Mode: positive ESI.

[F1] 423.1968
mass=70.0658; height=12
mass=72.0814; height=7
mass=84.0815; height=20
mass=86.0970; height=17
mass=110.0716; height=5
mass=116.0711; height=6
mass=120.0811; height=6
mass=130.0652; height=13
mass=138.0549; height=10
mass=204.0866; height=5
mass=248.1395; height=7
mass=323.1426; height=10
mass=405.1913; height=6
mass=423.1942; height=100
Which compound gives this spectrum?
By mass alone: 138.0549 C7H8NO2+, 130.0652 C9H8N+, 120.0811 C8H10N+, 116.0711 C5H10NO2+, 110.0716 C5H8N3+, 86.0970 C5H12N+, 84.0815 C5H10N+, 72.0814 C4H10N+, 70.0658 C4H8N+. Formula: undetermined. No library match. Retention time: 197 s.

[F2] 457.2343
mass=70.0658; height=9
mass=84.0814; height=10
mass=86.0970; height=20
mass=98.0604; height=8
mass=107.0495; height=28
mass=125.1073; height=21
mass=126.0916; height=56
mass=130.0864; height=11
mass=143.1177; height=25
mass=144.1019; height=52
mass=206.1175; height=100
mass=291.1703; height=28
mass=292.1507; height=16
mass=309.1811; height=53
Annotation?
Best ion formula, uncertain: C25H33N2O6+. Confidence 0.50. Retention time: 201 s.
Peaks:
70.0658 C4H8N+
84.0814 C5H10N+
86.0970 C5H12N+
98.0604 C5H8NO+
107.0495 C7H7O+
125.1073 C7H13N2+
126.0916 C7H12NO+
130.0864 C6H12NO2+
143.1177 C7H15N2O+
144.1019 C7H14NO2+
206.1175 C12H16NO2+
291.1703 C16H23N2O3+
309.1811 C16H25N2O4+
Structure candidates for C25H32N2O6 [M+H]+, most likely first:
O=C(O)CCCN(CCCNC(=O)CCc1ccc(O)cc1)C(=O)CCc1ccc(O)cc1 (in silico): 0.12
other: 0.88

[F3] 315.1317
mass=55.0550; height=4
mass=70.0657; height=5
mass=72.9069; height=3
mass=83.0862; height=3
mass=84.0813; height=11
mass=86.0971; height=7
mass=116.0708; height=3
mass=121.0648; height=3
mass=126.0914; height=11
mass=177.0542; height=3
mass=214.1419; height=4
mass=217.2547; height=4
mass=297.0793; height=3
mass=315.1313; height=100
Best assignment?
By mass alone: 126.0914 C7H12NO+, 121.0648 C8H9O+, 116.0708 C5H10NO2+, 86.0971 C5H12N+, 84.0813 C5H10N+, 83.0862 C6H11+, 70.0657 C4H8N+, 55.0550 C4H7+. Formula: undetermined. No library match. Retention time: 200 s.

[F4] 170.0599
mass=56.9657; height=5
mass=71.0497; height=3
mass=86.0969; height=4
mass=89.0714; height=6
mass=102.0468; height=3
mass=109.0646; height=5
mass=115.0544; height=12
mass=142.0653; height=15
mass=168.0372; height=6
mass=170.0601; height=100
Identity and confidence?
Composition C11H8NO+; not identified further. Retention time: 197 s.

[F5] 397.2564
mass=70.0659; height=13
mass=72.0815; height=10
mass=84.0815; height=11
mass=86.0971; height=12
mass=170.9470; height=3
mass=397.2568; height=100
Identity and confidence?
By mass alone: 86.0971 C5H12N+, 84.0815 C5H10N+, 72.0815 C4H10N+, 70.0659 C4H8N+. Formula: undetermined. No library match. Retention time: 199 s.

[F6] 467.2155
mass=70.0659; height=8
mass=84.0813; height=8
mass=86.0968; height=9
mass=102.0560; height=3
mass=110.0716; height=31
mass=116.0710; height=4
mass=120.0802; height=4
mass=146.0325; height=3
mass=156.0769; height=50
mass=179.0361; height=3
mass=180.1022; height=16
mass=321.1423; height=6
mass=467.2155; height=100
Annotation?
Tentatively JBIR-94, COc1cc(CCC(=O)NCCCCNC(=O)CCc2ccc(O)c(OC)c2)ccc1O (C24H32N2O6, [M+Na]+). Another ion of the same compound would help confirm this. Confidence 0.58. Retention time: 203 s.
Peaks:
70.0659 C4H8N+
84.0813 C5H10N+
86.0968 C5H12N+
102.0560 C4H8NO2+
116.0710 C5H10NO2+
120.0802 C8H10N+
180.1022 C10H14NO2+
321.1423 C14H22N2NaO5+
467.2155 C24H32N2NaO6+ (precursor)

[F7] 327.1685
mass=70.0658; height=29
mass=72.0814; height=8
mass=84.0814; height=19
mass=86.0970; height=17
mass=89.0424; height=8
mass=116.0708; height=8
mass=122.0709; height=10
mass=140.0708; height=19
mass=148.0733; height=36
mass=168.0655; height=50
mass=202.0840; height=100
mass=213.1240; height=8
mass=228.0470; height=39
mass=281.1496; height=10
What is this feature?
Best ion formula, uncertain: C17H24N2NaO3+. Another ion of the same compound would help confirm this. Confidence 0.62. Retention time: 197 s.
Peaks:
70.0658 C4H8N+
72.0814 C4H10N+
84.0814 C5H10N+
86.0970 C5H12N+
116.0708 C5H10NO2+
140.0708 C7H10NO2+
148.0733 C7H11NNaO+
168.0655 C8H10NO3+
202.0840 C10H13NNaO2+
213.1240 C10H17N2O3+

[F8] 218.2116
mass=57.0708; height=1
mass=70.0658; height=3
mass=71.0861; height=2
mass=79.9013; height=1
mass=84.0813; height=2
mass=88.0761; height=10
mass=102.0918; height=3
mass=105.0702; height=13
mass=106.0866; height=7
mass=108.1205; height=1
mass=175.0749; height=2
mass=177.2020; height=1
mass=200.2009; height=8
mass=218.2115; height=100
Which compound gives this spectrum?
Composition C12H28NO2+; not identified further. Confidence 1.00. Retention time: 202 s.
Peaks:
57.0708 C4H9+
71.0861 C5H11+
200.2009 C12H26NO+
218.2115 C12H28NO2+ (precursor)

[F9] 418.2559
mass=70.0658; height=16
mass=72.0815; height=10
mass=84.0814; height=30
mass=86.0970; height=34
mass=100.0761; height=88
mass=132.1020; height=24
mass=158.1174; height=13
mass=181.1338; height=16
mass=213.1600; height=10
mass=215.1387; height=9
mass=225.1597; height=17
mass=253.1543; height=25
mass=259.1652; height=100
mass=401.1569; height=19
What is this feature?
Best ion formula, uncertain: C22H37NNaO5+. Another ion of the same compound would help confirm this. Confidence 0.87. Retention time: 195 s.
Peaks:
70.0658 C4H8N+
72.0815 C4H10N+
84.0814 C5H10N+
86.0970 C5H12N+
100.0761 C5H10NO+
132.1020 C6H14NO2+
158.1174 C8H16NO2+

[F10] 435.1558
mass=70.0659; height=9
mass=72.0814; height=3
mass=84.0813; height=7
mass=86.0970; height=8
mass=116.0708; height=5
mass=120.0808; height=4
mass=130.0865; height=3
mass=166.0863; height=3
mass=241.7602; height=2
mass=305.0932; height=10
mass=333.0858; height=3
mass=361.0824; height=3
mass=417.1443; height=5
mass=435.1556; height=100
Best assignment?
Ion C19H28N2NaO6S+, likely [M+Na]+ of C19H28N2O6S; structure open. This scan alone may not settle the call. Confidence 0.81. Retention time: 195 s.
Peaks:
70.0659 C4H8N+
72.0814 C4H10N+
84.0813 C5H10N+
86.0970 C5H12N+
116.0708 C5H10NO2+
120.0808 C8H10N+
130.0865 C6H12NO2+
166.0863 C9H12NO2+
305.0932 C13H18N2NaO3S+
361.0824 C15H18N2NaO5S+
435.1556 C19H28N2NaO6S+ (precursor)
Structure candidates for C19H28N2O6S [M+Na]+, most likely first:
CC(C)(CO)C(O)C(=O)NCCC(=O)NCCSC(=O)C(O)c1ccccc1 (in silico): 0.13
CC(C)(CO)C(O)C(=O)NCCC(=O)NCCSC(=O)Cc1ccc(O)cc1 (in silico): 0.04
other: 0.83

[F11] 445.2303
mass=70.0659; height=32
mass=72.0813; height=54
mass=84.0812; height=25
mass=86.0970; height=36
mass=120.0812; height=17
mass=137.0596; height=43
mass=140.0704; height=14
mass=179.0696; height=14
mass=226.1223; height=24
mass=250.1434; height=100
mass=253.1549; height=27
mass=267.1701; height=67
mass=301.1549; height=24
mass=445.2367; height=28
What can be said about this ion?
By mass alone: 120.0812 C8H10N+, 86.0970 C5H12N+, 84.0812 C5H10N+, 72.0813 C4H10N+, 70.0659 C4H8N+. Formula: undetermined. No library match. Retention time: 203 s.

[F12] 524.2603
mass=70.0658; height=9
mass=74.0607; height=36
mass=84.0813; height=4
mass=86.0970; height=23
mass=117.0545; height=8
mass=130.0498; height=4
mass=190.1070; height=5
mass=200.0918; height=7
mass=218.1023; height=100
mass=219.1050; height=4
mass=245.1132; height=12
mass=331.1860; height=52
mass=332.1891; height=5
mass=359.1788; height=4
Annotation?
By mass alone: 117.0545 C5H9O3+, 86.0970 C5H12N+, 74.0607 C3H8NO+, 70.0658 C4H8N+. Candidate ion formulas, none certain: C25H38N3O9+ (97% of fragment height). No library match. Retention time: 200 s.

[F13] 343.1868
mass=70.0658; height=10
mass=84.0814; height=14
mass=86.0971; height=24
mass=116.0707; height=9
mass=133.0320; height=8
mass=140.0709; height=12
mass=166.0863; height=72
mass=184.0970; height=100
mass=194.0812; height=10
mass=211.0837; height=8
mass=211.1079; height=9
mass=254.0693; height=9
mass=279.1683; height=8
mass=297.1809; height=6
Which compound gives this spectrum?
Ion C16H27N2O6+, likely [M+H]+ of C16H26N2O6; structure open. Confidence 0.87. Retention time: 198 s.
Peaks:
70.0658 C4H8N+
84.0814 C5H10N+
86.0971 C5H12N+
116.0707 C5H10NO2+
140.0709 C7H10NO2+
166.0863 C9H12NO2+
184.0970 C9H14NO3+
194.0812 C10H12NO3+
211.1079 C10H15N2O3+
297.1809 C15H25N2O4+
Structure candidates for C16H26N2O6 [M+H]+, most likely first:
CCC(C)C(NC(=O)C1CCCN1C(=O)CCCC(=O)O)C(=O)O (in silico): 0.10
other: 0.90

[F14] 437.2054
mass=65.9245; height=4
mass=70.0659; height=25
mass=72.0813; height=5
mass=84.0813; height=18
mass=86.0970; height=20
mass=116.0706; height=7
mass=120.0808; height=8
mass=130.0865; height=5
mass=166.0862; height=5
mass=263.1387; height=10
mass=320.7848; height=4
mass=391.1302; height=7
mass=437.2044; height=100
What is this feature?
Best ion formula, uncertain: C23H30N2NaO5+. Another ion of the same compound would help confirm this. Confidence 0.65. Retention time: 199 s.
Peaks:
70.0659 C4H8N+
72.0813 C4H10N+
84.0813 C5H10N+
86.0970 C5H12N+
116.0706 C5H10NO2+
120.0808 C8H10N+
130.0865 C6H12NO2+
166.0862 C9H12NO2+
263.1387 C14H19N2O3+
437.2044 C23H30N2NaO5+ (precursor)

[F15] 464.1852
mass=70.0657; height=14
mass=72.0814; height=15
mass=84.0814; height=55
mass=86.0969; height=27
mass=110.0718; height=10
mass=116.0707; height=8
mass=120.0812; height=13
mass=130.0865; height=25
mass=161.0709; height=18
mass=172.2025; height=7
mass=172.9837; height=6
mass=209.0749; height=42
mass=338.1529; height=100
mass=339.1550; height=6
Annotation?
By mass alone: 130.0865 C6H12NO2+, 120.0812 C8H10N+, 116.0707 C5H10NO2+, 110.0718 C5H8N3+, 86.0969 C5H12N+, 84.0814 C5H10N+, 72.0814 C4H10N+, 70.0657 C4H8N+. Candidate ion formulas, none certain: C22H30N3O6S+ (89% of fragment height). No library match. Retention time: 203 s.

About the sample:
Organism: Rattus norvegicus
Acquired on: Q Exactive
Treatment: control diet
Strain: Sprague Dawley
Material: feces
Time: time point 1
Latitude and longitude as deposited: 42.06 N, 87.67 W
Method: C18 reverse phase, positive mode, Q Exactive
Extract: methanol-water methanol-water (1:1)
Study: ONR Primary - Stool and Plasma
